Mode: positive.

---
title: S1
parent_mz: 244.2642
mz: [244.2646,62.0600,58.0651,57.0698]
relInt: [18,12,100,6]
C15H34NO+; most likely C15H33NO as [M+H]+. No structure assigned. RT 545 s.
Peak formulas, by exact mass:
244.2646 precursor
62.0600 C2H8NO+ (C13H26 lost)
58.0651 C3H8N+ (C12H26O lost)
57.0698 C4H9+ (C11H25NO lost)

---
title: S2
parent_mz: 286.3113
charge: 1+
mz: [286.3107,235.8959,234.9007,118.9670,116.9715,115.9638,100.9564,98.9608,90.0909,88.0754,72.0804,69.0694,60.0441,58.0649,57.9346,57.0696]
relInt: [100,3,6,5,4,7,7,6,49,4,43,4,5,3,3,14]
C18H40NO+; most likely C18H40NO as [M]+. No structure assigned. Likely class: Organonitrogen compounds. RT 555 s.
Peak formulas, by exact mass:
286.3107 precursor
90.0909 C4H12NO+ (C14H28 lost)
88.0754 C4H10NO+ (C14H30 lost)
72.0804 C4H10N+
69.0694 C5H9+
60.0441 C2H6NO+
58.0649 C3H8N+
57.0696 C4H9+
Candidates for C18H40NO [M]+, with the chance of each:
48% 2-hydroxyethyl-dimethyl-tetradecylazanium, CCCCCCCCCCCCCC[N+](C)(C)CCO
52% none of these

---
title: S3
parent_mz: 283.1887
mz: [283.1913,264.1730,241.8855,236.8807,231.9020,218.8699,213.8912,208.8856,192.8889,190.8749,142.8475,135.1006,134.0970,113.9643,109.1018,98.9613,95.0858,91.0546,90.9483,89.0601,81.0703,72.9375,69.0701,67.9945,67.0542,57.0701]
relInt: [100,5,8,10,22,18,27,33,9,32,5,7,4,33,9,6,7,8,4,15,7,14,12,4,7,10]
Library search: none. Formula: undetermined. Fragments with one fitting formula: 134.0970 C9H12N+, 95.0858 C7H11+, 89.0601 C4H9O2+, 81.0703 C6H9+, 69.0701 C5H9+, 67.0542 C5H7+, 57.0701 C4H9+. Commonly read as 89.0601 (polyethylene glycol unit), though other structures fit. RT 554 s.

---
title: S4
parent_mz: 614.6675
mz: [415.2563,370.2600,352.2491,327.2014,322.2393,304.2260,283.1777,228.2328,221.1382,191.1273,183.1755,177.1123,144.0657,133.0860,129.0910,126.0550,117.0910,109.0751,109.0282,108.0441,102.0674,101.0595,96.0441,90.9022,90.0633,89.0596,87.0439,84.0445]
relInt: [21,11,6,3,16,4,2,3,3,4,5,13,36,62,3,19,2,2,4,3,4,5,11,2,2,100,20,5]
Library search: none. Formula: undetermined. Fragments with one fitting formula: 144.0657 C6H10NO3+, 133.0860 C6H13O3+, 126.0550 C6H8NO2+, 96.0441 C5H6NO+, 89.0596 C4H9O2+, 87.0439 C4H7O2+. Commonly read as 133.0860 (polyethylene glycol unit), 89.0596 (polyethylene glycol unit), though other structures fit. RT 548 s.

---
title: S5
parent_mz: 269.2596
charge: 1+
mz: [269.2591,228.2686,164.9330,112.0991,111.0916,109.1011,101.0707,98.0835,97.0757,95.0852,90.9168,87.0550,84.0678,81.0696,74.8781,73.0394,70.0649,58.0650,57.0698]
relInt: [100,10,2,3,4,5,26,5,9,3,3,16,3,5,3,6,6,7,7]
Tentative composition C16H33N2O+. RT 542 s.
Peak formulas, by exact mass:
269.2591 precursor
111.0916 C6H11N2+ (C10H22O lost)
109.1011 C8H13+ (C8H20N2O lost)
101.0707 C4H9N2O+ (C12H24 lost)
97.0757 C5H9N2+ (C11H24O lost)
95.0852 C7H11+ (C9H22N2O lost)
87.0550 C3H7N2O+ (C13H26 lost)
81.0696 C6H9+ (C10H24N2O lost)
73.0394 C2H5N2O+ (C14H28 lost)
70.0649 C4H8N+ (C12H25NO lost)
58.0650 C3H8N+
57.0698 C4H9+

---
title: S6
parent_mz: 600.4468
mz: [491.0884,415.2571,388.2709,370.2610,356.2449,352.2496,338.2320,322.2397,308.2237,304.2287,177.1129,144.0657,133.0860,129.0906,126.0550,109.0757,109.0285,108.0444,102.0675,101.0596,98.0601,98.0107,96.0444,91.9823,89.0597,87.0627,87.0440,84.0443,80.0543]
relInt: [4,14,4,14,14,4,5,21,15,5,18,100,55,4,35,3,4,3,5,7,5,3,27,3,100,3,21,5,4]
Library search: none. Formula: undetermined. Fragments with one fitting formula: 144.0657 C6H10NO3+, 133.0860 C6H13O3+, 126.0550 C6H8NO2+, 101.0596 C5H9O2+, 98.0601 C5H8NO+, 96.0444 C5H6NO+, 89.0597 C4H9O2+, 87.0440 C4H7O2+, 84.0443 C4H6NO+. Commonly read as 133.0860 (polyethylene glycol unit), 89.0597 (polyethylene glycol unit), though other structures fit. RT 540 s.

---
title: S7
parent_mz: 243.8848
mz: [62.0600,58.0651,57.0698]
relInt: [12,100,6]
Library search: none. Formula: undetermined. RT 542 s.

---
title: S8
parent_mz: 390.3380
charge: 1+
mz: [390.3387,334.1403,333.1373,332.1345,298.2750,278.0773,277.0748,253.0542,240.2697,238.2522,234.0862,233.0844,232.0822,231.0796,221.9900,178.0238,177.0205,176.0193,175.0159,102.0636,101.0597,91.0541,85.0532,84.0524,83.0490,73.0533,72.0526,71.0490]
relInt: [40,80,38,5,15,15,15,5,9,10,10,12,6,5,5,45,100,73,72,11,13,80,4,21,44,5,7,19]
Tentative composition C25H44NO2+. Much of the strong signal is not assigned to this ion. RT 548 s.

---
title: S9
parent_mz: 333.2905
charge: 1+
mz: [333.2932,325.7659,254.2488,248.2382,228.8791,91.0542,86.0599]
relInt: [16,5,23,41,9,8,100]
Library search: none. Formula: undetermined. Fragments with one fitting formula: 91.0542 C7H7+, 86.0599 C4H8NO+. RT 537 s.

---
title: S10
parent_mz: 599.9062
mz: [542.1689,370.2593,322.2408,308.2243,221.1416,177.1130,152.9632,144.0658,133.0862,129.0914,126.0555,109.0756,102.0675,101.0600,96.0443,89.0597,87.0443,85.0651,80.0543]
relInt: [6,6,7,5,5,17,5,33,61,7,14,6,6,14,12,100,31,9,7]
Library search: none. Formula: undetermined. Fragments with one fitting formula: 144.0658 C6H10NO3+, 133.0862 C6H13O3+, 129.0914 C7H13O2+, 126.0555 C6H8NO2+, 109.0756 C6H9N2+, 101.0600 C5H9O2+, 96.0443 C5H6NO+, 89.0597 C4H9O2+, 87.0443 C4H7O2+, 85.0651 C5H9O+. Commonly read as 133.0862 (polyethylene glycol unit), 89.0597 (polyethylene glycol unit), though other structures fit. RT 540 s.

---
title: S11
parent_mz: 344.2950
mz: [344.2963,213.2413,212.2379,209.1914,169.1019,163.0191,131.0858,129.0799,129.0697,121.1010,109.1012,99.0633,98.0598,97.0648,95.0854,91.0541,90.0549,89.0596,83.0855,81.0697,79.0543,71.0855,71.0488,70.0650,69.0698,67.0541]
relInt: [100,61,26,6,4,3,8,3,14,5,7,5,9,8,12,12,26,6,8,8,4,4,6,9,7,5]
C23H38NO+; most likely C23H38NO as [M]+. No structure assigned. A better scan would help confirm this. RT 538 s.
Peak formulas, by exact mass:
344.2963 precursor
212.2379 C14H30N+ (C9H8O lost)
169.1019 C13H13+ (C10H25NO lost)
131.0858 C10H11+
129.0697 C10H9+
121.1010 C9H13+
109.1012 C8H13+
98.0598 C5H8NO+
97.0648 C6H9O+
95.0854 C7H11+
91.0541 C7H7+
83.0855 C6H11+
81.0697 C6H9+
79.0543 C6H7+
71.0855 C5H11+
71.0488 C4H7O+
70.0650 C4H8N+
69.0698 C5H9+
67.0541 C5H7+

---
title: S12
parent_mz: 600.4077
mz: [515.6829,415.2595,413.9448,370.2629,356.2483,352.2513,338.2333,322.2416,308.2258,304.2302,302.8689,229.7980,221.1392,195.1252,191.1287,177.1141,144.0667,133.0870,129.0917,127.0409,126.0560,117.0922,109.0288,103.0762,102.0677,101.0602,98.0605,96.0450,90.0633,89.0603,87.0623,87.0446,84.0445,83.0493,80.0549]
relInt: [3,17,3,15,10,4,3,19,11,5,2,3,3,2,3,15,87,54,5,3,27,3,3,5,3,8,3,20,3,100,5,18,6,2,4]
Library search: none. Formula: undetermined. Fragments with one fitting formula: 101.0602 C5H9O2+, 89.0603 C4H9O2+, 87.0446 C4H7O2+, 84.0445 C4H6NO+. Commonly read as 89.0603 (polyethylene glycol unit), though other structures fit. RT 540 s.

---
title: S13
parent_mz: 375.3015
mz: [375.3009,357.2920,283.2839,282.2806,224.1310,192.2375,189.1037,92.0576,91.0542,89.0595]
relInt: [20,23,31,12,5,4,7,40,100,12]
Tentative composition C23H39N2O2+. RT 541 s.
Peak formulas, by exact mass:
375.3009 precursor
91.0542 C7H7+
Candidates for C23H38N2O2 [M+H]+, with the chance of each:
26% CC1CC(OCC(O)CN2CCN(Cc3ccccc3)CC2)CC(C)(C)C1
74% none of these

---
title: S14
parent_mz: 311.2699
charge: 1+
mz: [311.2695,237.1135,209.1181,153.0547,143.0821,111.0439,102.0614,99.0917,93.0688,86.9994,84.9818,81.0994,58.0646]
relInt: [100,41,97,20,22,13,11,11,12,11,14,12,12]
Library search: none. Formula: undetermined. Fragments with one fitting formula: 111.0439 C6H7O2+, 99.0917 C5H11N2+, 58.0646 C3H8N+. RT 538 s.

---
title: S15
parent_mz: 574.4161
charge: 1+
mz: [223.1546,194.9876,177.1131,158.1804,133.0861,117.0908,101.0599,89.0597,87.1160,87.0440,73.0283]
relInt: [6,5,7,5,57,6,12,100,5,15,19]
[M+NH4]+ of C27H56O11; best candidate, uncertain: CCCCCCCOCCOCCOCCOCCOCCOCCOCCOCCOCCOCCO. Likely class: Organooxygen compounds. RT 543 s.
Peak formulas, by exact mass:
223.1546 C10H23O5+
133.0861 C6H13O3+
117.0908 C6H13O2+
101.0599 C5H9O2+
89.0597 C4H9O2+
87.1160 C6H15+
87.0440 C4H7O2+
73.0283 C3H5O2+
Candidates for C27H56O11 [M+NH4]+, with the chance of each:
51% CCCCCCCOCCOCCOCCOCCOCCOCCOCCOCCOCCOCCO
49% none of these

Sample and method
Species: Burkholderia
Acquired on: Orbitrap ID-X
Genotype: empty vector control
Extract: butanol
Method: Orbitrap ID-X LC-MS/MS
Data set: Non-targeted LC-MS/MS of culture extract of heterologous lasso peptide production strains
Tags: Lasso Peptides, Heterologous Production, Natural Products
